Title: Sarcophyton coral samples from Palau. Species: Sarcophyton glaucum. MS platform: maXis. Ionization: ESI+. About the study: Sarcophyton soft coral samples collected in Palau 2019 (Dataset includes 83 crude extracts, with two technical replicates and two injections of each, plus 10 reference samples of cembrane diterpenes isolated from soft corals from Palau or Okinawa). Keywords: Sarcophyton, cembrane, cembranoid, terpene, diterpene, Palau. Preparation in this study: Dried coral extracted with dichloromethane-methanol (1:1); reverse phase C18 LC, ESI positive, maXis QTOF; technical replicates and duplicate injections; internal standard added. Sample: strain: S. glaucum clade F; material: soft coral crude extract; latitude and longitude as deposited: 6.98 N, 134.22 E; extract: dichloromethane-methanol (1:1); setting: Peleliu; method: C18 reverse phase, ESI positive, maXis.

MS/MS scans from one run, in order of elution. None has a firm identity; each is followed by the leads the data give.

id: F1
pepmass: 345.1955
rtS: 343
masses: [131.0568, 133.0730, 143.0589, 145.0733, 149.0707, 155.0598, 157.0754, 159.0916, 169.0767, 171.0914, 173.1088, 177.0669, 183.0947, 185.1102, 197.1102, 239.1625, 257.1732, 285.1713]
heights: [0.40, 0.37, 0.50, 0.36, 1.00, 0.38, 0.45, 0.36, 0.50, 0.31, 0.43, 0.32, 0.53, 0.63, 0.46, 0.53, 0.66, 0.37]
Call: Fragments with one fitting formula: 171.0914 C11H11N2+, 159.0916 C10H11N2+.

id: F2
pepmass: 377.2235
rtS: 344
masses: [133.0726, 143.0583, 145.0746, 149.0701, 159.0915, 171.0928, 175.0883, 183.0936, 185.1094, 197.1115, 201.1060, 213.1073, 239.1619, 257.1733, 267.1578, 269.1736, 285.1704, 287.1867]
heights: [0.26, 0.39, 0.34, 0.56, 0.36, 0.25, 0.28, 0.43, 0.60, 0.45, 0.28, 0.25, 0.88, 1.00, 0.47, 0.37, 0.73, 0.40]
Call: Fragments with one fitting formula: 159.0915 C10H11N2+.

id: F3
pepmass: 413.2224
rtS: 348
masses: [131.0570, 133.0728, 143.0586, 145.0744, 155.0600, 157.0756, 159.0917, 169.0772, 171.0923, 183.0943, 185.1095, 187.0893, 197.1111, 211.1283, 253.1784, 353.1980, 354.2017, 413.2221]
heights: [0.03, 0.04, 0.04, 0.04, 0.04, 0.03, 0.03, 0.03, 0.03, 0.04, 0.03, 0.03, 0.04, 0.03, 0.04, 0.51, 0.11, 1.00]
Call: Fragments with one fitting formula: 171.0923 C11H11N2+, 159.0917 C10H11N2+, 157.0756 C10H9N2+.

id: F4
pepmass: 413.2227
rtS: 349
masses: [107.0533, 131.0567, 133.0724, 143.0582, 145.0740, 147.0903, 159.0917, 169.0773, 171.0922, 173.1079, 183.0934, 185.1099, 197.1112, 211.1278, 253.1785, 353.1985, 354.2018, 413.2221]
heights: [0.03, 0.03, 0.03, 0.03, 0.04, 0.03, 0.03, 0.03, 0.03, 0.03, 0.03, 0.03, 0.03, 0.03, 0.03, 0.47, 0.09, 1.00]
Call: Fragments with one fitting formula: 173.1079 C11H13N2+, 171.0922 C11H11N2+, 159.0917 C10H11N2+.

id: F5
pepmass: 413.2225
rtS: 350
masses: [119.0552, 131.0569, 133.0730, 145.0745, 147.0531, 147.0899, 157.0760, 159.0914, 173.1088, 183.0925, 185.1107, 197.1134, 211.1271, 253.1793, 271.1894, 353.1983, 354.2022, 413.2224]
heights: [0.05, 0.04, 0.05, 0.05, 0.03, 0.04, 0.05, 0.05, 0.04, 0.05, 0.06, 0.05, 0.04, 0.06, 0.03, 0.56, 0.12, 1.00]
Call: Fragments with one fitting formula: 159.0914 C10H11N2+, 157.0760 C10H9N2+.

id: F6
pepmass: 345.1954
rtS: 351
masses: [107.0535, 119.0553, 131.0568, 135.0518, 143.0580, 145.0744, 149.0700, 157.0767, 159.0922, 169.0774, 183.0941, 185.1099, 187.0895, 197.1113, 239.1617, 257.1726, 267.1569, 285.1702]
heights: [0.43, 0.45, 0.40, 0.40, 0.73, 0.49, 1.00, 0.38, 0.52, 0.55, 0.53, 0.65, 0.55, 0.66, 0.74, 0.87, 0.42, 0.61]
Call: Fragments with one fitting formula: 159.0922 C10H11N2+.

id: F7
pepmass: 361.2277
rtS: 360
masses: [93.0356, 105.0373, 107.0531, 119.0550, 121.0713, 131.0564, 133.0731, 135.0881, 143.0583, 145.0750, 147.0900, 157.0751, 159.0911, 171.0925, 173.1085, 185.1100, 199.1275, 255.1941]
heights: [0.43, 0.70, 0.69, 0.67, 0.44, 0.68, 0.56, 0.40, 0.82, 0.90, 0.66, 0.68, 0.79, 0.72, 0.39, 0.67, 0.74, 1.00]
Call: Fragments with one fitting formula: 159.0911 C10H11N2+.

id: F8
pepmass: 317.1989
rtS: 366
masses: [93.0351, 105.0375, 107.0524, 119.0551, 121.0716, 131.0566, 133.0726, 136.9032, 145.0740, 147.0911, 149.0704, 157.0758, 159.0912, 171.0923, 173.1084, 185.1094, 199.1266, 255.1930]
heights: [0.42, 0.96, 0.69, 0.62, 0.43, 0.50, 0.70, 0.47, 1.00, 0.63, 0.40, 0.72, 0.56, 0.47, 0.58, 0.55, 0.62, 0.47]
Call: Fragments with one fitting formula: 171.0923 C11H11N2+, 159.0912 C10H11N2+, 157.0758 C10H9N2+.

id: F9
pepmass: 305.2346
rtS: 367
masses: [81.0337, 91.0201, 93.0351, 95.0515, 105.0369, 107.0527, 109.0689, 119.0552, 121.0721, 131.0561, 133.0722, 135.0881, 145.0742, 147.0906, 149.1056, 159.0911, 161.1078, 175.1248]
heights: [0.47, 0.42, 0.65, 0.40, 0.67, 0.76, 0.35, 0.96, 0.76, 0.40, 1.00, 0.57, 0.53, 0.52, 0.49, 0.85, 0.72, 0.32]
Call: Fragments with one fitting formula: 161.1078 C10H13N2+, 159.0911 C10H11N2+, 81.0337 C5H5O+.

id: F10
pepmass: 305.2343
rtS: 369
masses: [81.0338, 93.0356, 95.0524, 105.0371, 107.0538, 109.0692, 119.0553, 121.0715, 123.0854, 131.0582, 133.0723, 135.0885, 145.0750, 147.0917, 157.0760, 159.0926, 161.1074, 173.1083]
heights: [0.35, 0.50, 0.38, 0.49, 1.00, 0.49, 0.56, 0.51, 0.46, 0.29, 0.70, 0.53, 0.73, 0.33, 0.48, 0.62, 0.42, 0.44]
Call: Fragments with one fitting formula: 161.1074 C10H13N2+, 147.0917 C9H11N2+, 81.0338 C5H5O+.

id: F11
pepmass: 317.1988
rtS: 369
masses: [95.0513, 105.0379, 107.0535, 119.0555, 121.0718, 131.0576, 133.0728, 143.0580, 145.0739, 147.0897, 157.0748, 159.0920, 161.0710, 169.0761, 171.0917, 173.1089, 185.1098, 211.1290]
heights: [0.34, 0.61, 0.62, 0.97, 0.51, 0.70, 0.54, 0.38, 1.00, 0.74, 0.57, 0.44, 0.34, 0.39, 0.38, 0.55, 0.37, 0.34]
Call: Fragments with one fitting formula: 171.0917 C11H11N2+, 159.0920 C10H11N2+.

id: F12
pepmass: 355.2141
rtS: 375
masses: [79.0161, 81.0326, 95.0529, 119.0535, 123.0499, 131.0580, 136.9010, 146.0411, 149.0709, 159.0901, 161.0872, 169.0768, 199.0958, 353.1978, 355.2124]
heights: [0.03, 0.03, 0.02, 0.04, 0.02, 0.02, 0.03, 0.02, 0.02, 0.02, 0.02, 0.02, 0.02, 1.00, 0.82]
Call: Candidate ion formulas, none certain: C20H27N4O2+, score 0.11.

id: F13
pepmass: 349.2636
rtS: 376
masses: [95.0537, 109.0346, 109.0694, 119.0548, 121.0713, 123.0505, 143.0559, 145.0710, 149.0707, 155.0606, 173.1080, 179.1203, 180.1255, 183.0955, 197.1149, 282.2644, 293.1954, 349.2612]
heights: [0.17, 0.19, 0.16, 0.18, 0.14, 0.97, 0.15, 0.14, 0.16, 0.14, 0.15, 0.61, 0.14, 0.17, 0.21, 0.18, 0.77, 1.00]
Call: Unassigned.

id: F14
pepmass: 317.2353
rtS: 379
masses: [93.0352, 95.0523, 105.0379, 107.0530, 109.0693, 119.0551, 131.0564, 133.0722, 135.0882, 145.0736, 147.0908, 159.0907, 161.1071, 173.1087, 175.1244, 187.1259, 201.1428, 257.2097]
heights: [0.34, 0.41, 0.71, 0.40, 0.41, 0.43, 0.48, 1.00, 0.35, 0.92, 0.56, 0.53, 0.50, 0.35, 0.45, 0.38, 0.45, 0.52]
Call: Fragments with one fitting formula: 161.1071 C10H13N2+.

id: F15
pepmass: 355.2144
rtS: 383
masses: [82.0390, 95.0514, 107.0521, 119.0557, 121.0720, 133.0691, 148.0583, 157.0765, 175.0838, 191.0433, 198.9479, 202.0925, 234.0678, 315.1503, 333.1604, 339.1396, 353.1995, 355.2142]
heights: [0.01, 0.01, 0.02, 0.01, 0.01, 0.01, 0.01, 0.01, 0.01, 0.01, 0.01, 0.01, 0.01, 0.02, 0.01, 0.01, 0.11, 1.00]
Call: Ion formula probably C23H28N2Na+. This scan alone may not settle the call.

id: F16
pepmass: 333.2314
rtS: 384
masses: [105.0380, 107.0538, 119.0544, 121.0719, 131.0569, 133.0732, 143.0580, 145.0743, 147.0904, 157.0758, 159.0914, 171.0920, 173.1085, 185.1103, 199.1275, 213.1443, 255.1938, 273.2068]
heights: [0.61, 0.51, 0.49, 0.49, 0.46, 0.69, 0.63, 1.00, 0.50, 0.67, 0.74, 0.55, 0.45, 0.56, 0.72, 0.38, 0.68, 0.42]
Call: Fragments with one fitting formula: 171.0920 C11H11N2+, 159.0914 C10H11N2+, 157.0758 C10H9N2+.

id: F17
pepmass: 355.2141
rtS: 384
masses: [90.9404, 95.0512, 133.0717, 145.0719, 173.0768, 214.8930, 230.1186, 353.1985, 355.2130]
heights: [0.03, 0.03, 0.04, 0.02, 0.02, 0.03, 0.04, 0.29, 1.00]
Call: Ion formula probably C23H28N2Na+. This scan alone may not settle the call.

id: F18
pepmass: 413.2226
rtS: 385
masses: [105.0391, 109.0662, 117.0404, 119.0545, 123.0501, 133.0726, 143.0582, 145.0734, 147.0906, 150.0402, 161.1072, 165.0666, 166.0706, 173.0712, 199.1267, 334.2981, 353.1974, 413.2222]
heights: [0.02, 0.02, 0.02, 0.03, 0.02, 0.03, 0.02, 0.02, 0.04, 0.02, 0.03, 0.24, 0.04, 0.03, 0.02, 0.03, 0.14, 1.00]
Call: Fragments with one fitting formula: 161.1072 C10H13N2+.

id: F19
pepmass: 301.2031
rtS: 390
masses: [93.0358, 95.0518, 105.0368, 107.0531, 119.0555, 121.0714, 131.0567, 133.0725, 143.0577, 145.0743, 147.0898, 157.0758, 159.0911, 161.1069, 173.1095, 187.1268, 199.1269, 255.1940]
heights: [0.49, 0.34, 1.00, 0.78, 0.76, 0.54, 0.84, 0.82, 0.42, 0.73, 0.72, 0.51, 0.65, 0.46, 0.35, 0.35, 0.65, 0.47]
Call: Fragments with one fitting formula: 161.1069 C10H13N2+, 159.0911 C10H11N2+, 157.0758 C10H9N2+.

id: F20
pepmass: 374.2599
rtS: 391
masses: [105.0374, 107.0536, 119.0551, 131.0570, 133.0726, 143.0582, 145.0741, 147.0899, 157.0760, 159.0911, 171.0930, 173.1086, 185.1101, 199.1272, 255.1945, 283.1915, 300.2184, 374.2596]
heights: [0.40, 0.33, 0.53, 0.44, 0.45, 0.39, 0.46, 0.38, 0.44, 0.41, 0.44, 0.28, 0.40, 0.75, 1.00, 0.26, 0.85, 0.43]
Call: Fragments with one fitting formula: 159.0911 C10H11N2+, 157.0760 C10H9N2+.

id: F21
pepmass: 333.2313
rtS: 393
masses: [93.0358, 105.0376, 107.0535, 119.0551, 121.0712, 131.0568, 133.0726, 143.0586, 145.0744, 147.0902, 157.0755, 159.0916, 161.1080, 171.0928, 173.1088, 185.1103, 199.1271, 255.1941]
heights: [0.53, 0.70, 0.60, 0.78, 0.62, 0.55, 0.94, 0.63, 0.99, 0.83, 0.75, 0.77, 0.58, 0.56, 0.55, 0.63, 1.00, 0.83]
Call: Fragments with one fitting formula: 159.0916 C10H11N2+, 157.0755 C10H9N2+.

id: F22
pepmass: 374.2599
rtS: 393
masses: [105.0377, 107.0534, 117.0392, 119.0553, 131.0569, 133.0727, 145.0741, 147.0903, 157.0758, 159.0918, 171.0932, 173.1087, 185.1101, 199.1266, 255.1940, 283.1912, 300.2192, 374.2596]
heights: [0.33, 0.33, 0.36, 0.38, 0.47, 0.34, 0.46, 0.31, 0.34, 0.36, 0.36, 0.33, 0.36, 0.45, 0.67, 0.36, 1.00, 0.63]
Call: Fragments with one fitting formula: 159.0918 C10H11N2+, 157.0758 C10H9N2+.

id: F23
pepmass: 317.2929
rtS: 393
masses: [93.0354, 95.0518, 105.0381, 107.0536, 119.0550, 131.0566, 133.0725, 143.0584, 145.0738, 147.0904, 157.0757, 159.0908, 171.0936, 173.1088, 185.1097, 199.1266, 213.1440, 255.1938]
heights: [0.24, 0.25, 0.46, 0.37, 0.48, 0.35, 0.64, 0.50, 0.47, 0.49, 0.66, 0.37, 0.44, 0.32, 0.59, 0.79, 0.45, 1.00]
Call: No annotation.

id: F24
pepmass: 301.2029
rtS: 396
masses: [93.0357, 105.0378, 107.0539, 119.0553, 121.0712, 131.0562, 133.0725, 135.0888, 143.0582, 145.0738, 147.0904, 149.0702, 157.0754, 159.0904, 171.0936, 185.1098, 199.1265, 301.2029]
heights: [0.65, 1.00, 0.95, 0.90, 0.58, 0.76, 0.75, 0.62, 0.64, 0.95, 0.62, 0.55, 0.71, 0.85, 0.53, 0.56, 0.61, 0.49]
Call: Not annotated.

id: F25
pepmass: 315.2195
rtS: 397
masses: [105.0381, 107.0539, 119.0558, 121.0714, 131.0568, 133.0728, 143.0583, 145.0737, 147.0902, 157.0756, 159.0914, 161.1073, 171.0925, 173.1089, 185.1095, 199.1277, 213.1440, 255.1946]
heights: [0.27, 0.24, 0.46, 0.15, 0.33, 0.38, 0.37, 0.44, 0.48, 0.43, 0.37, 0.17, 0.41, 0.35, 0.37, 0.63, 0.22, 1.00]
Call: Fragments with one fitting formula: 161.1073 C10H13N2+, 159.0914 C10H11N2+.
